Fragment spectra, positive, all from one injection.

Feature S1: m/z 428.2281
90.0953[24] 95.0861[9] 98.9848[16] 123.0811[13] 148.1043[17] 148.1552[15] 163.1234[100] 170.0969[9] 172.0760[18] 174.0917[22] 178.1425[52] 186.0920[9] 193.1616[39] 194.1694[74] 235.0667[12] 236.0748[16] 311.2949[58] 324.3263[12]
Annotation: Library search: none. No confident formula. Fragments with one fitting formula: 163.1234 C10H15N2+, 123.0811 C8H11O+, 95.0861 C7H11+. Elutes at 1500 s.

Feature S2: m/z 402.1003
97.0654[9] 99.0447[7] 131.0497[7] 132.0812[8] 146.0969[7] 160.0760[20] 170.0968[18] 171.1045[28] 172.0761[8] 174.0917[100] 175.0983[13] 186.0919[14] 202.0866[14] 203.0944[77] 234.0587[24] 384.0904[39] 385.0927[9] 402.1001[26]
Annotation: Best ion formula, uncertain: C20H20NO6S+. Elutes at 1500 s.
Peaks:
- m/z 402.1001 C20H20NO6S+ precursor
- m/z 384.0904 C20H18NO5S+ (H2O lost)
- m/z 234.0587 C12H12NO2S+
- m/z 203.0944 C12H13NO2+•
- m/z 202.0866 C12H12NO2+
- m/z 186.0919 C12H12NO+
- m/z 172.0761 C11H10NO+
- m/z 160.0760 C10H10NO+
- m/z 146.0969 C10H12N+
- m/z 132.0812 C9H10N+
- m/z 131.0497 C9H7O+
- m/z 99.0447 C5H7O2+
- m/z 97.0654 C6H9O+

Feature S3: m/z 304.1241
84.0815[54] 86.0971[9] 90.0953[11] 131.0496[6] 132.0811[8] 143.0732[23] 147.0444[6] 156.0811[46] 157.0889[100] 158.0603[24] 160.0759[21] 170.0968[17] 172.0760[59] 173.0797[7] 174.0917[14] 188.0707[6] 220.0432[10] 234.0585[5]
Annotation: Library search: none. No confident formula. Fragments with one fitting formula: 86.0971 C5H12N+, 84.0815 C5H10N+. Elutes at 1500 s.

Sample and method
Source given for the study: environmental samples
Study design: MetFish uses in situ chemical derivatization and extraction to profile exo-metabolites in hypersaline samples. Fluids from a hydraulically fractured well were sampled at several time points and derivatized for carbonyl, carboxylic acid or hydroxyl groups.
Method: amino acid targeted analysis
Material: fracking fluid
Project: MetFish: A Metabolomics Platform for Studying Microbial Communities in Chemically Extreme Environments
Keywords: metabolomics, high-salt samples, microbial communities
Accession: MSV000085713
